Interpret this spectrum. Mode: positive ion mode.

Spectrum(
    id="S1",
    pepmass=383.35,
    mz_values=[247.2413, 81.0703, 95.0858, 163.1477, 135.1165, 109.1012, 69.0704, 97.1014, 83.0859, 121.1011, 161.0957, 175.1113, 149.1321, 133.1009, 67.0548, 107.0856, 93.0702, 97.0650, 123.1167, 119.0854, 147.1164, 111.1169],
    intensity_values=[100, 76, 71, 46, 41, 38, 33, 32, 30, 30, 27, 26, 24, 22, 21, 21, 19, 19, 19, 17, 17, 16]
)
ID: Small ions: 163.1477 C12H19+, 149.1321 C11H17+, 147.1164 C11H15+, 135.1165 C10H15+, 133.1009 C10H13+, 123.1167 C9H15+, 119.0854 C9H11+, 111.1169 C8H15+, 109.1012 C8H13+, 107.0856 C8H11+, 97.1014 C7H13+, 97.0650 C6H9O+, 95.0858 C7H11+, 93.0702 C7H9+. No confident formula. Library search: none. RT 60.6 min.

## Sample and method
Species: Aspergillus wentii
Instrument: Q Exactive
Project: FAC-MS A terreus
Repository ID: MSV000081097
